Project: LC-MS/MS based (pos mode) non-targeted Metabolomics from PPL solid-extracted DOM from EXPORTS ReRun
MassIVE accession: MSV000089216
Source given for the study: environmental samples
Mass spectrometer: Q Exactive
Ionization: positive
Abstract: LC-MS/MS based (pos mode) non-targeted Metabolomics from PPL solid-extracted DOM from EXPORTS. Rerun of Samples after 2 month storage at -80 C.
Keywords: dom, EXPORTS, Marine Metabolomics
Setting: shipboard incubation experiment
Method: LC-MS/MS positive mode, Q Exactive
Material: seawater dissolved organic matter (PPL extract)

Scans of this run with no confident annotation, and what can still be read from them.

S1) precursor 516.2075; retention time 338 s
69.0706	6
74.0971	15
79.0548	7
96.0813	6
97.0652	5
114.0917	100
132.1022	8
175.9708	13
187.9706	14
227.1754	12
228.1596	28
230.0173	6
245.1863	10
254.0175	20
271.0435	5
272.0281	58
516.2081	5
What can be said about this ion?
Fragments with one fitting formula: 132.1022 C6H14NO2+, 114.0917 C6H12NO+, 97.0652 C6H9O+, 96.0813 C6H10N+, 79.0548 C6H7+, 74.0971 C4H12N+. Formula: undetermined. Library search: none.

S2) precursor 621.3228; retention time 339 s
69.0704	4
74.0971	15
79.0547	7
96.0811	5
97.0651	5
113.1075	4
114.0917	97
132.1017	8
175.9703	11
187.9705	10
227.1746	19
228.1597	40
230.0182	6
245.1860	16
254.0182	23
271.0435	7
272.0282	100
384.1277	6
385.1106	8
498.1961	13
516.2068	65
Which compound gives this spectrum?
Fragments with one fitting formula: 114.0917 C6H12NO+, 97.0651 C6H9O+, 79.0547 C6H7+, 74.0971 C4H12N+. Formula: undetermined. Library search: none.

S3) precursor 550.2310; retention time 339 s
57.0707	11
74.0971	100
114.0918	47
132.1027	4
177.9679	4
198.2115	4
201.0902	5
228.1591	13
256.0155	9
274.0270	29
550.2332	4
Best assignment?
Fragments with one fitting formula: 114.0918 C6H12NO+, 74.0971 C4H12N+. Formula: undetermined. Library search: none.

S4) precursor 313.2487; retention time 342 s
71.0861	6	C5H11+
81.0704	13	C6H9+
85.0653	5	C5H9O+
88.1126	11	C5H14N+
98.0968	18	C6H12N+
99.0810	8	C6H11O+
114.0915	5	C6H12NO+
116.1073	10	C6H14NO+
170.1541	49	C10H20NO+
198.1490	100	C11H20NO2+
219.0421	4
226.1439	29	C12H20NO3+ loss of C5H13N
239.1430	5
267.1376	5
Best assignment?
Ion C17H33N2O3+, likely [M+H]+ of C17H32N2O3; structure open.
Candidates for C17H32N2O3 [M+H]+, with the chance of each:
- CCCCCNC(=O)CCCCC(=O)NCCCCCC=O (in silico) 0.11
- not listed 0.89

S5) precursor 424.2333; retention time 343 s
57.0706	10	C4H9+
74.0971	100	C4H12N+
114.0916	19	C6H12NO+
215.1277	13	C11H19O4+
218.0071	10
Which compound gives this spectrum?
Tentative composition C22H34NO7+.

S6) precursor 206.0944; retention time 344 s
55.0550	16	C4H7+
57.0342	15	C3H5O+
59.0498	4	C3H7O+
67.0549	14	C5H7+
69.0705	8	C5H9+
79.0548	55	C6H7+
81.0705	19	C6H9+
83.0497	4	C5H7O+
83.0861	11	C6H11+
91.0548	6	C7H7+
93.0704	26	C7H9+
97.1016	10	C7H13+
101.0157	13	C5H6Cl+
107.0859	100	C8H11+ loss of CH6ClNO2
109.0648	4	C7H9O+ loss of C2H8ClNO
117.0701	4
125.0964	8	C8H13O+ loss of CH4ClNO
135.0806	15
143.0622	10	C8H12Cl+ loss of CH5NO2
145.0414	7	C7H10ClO+ loss of C2H7NO
189.0678	19	C9H14ClO2+ loss of NH3
206.0937	9	C9H17ClNO2+ precursor
Best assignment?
Ion C9H17ClNO2+, likely [M+NH4]+ of C9H13ClO2; structure open.

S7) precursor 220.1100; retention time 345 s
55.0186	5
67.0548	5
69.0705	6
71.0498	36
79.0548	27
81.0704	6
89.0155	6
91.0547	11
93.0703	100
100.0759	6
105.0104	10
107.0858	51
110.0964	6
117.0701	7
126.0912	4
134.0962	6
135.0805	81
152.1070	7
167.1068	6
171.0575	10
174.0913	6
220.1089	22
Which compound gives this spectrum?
Fragments with one fitting formula: 152.1070 C9H14NO+, 135.0805 C9H11O+, 117.0701 C9H9+, 110.0964 C7H12N+, 107.0858 C8H11+, 100.0759 C5H10NO+, 93.0703 C7H9+, 91.0547 C7H7+, 81.0704 C6H9+, 79.0548 C6H7+, 71.0498 C4H7O+, 69.0705 C5H9+, 67.0548 C5H7+. Formula: undetermined. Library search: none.

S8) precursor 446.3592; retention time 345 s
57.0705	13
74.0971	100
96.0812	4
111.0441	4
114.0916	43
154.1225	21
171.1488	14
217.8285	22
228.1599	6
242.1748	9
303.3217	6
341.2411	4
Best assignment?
Fragments with one fitting formula: 114.0916 C6H12NO+, 74.0971 C4H12N+, 57.0705 C4H9+. Formula candidates: C23H48N3O5+ (score 0.19, explains 53%). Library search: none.

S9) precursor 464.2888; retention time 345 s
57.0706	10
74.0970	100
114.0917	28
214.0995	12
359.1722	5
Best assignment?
Fragments with one fitting formula: 114.0917 C6H12NO+, 74.0970 C4H12N+, 57.0706 C4H9+. Formula candidates: C21H43N3O6P+ (score 0.08, explains 71%). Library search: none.

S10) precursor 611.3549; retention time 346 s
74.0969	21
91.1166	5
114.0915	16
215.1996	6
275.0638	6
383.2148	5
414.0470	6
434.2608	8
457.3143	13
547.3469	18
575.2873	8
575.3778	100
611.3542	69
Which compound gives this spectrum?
Fragments with one fitting formula: 114.0915 C6H12NO+, 74.0969 C4H12N+. Formula: undetermined. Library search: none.

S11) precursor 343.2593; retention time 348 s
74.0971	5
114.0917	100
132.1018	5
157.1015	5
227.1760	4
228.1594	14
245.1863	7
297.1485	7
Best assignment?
Formula candidates: C18H35N2O4+ (score 0.52, explains 54%). The first would be C18H34N2O4 as [M+H]+. If C18H35N2O4+: main product ions: 245.1863 C12H25N2O3+, 228.1594 C12H22NO3+, 227.1760 C12H23N2O2+, 157.1015 C12H13+, 132.1018 C6H14NO2+, 114.0917 C6H12NO+, 74.0971 C4H12N+. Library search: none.

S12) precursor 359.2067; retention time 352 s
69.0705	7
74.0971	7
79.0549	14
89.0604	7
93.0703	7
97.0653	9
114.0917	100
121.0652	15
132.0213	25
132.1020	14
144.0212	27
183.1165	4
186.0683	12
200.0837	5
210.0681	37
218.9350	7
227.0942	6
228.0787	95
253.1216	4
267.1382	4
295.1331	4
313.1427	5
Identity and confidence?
Tentative composition C18H31O7+. Much of the strong signal is not assigned to this ion.

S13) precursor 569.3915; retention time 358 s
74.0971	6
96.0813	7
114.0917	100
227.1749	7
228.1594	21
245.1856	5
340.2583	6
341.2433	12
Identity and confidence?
Fragments with one fitting formula: 114.0917 C6H12NO+, 96.0813 C6H10N+, 74.0971 C4H12N+. Formula: undetermined. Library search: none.

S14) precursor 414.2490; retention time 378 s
57.0705	11	C4H9+
74.0971	100	C4H12N+
83.0496	5	C5H7O+
93.0705	4	C7H9+
95.0493	6	C6H7O+
125.0595	5	C7H9O2+
165.0909	7	C10H13O2+
183.1008	5
217.7907	28
303.3361	7
Annotation?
The ion is C21H36NO7+. This scan alone may not settle the call.

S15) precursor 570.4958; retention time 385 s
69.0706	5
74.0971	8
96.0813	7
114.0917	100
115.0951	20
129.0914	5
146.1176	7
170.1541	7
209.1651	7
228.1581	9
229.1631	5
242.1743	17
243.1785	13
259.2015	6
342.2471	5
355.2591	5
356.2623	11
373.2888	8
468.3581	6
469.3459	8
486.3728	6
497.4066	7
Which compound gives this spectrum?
Fragments with one fitting formula: 170.1541 C10H20NO+, 146.1176 C7H16NO2+, 129.0914 C7H13O2+, 114.0917 C6H12NO+, 96.0813 C6H10N+, 74.0971 C4H12N+, 69.0706 C5H9+. Formula: undetermined. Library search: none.

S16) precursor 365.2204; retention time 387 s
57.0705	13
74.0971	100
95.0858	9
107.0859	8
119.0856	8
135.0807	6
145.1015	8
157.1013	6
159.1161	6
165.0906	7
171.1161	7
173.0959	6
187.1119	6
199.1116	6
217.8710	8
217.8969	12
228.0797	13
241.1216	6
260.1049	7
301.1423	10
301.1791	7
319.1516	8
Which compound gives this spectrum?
Fragments with one fitting formula: 157.1013 C12H13+, 145.1015 C11H13+, 135.0807 C9H11O+, 119.0856 C9H11+, 107.0859 C8H11+, 95.0858 C7H11+, 74.0971 C4H12N+, 57.0705 C4H9+. Formula: undetermined. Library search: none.

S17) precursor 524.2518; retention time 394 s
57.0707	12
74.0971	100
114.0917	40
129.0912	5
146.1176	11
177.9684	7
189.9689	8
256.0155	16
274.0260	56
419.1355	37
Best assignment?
Fragments with one fitting formula: 146.1176 C7H16NO2+, 129.0912 C7H13O2+, 114.0917 C6H12NO+, 74.0971 C4H12N+. Formula: undetermined. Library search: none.

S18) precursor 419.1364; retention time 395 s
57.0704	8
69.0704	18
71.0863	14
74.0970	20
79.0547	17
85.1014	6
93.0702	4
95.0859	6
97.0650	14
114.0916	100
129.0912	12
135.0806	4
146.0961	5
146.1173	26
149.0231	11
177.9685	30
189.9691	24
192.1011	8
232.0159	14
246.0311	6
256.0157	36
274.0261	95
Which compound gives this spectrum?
Fragments with one fitting formula: 129.0912 C7H13O2+, 114.0916 C6H12NO+, 97.0650 C6H9O+, 95.0859 C7H11+, 85.1014 C6H13+, 79.0547 C6H7+, 74.0970 C4H12N+, 69.0704 C5H9+, 57.0704 C4H9+. Formula: undetermined. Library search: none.

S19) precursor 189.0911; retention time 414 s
105.0702	9	C8H9+ loss of C4H4O2
117.0702	10	C9H9+ loss of C3H4O2
119.0856	6	C9H11+ loss of C3H2O2
133.0650	100	C9H9O+ loss of C3H4O
133.1016	7	C10H13+ loss of C2O2
143.0857	24	C11H11+ loss of CH2O2
145.1011	6	C11H13+ loss of CO2
161.0961	49	C11H13O+ loss of CO
189.0910	73	C12H13O2+ precursor
What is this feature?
Ion C12H13O2+, likely [M+H]+ of C12H12O2; structure open.

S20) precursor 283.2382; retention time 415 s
69.0704	11	C5H9+
70.0657	16	C4H8N+
71.0861	11	C5H11+
74.9312	7
85.0650	8	C5H9O+
86.0970	18	C5H12N+
88.1124	21	C5H14N+
111.0441	13	C6H7O2+
112.0758	8	C6H10NO+
128.0709	6	C6H10NO2+
140.0697	7
168.1382	63	C10H18NO+
170.1538	98	C10H20NO+
181.1013	6
195.1160	8
196.1333	75	C11H18NO2+ loss of C5H13N
198.1488	100	C11H20NO2+ loss of C5H11N
209.1329	7
223.1482	10
241.1218	8
265.1798	8
283.2377	10	C16H31N2O2+ precursor
Which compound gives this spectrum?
Ion C16H31N2O2+, likely [M+H]+ of C16H30N2O2; structure open.

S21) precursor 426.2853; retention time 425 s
57.0706	11	C4H9+
74.0971	100	C4H12N+
101.0601	34	C5H9O2+
114.0915	5	C6H12NO+
Best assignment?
Tentative composition C23H40NO6+.

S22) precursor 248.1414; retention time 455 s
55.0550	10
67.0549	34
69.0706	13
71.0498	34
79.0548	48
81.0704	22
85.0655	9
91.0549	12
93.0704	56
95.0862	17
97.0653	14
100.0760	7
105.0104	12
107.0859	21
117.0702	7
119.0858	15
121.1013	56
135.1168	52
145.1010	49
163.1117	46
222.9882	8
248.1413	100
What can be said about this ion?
Fragments with one fitting formula: 121.1013 C9H13+, 119.0858 C9H11+, 117.0702 C9H9+, 107.0859 C8H11+, 100.0760 C5H10NO+, 97.0653 C6H9O+, 95.0862 C7H11+, 93.0704 C7H9+, 91.0549 C7H7+, 85.0655 C5H9O+, 81.0704 C6H9+, 79.0548 C6H7+, 71.0498 C4H7O+, 69.0706 C5H9+, 67.0549 C5H7+. Commonly read as 91.0549 (benzyl or tropylium), though other structures fit. Formula: undetermined. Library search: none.
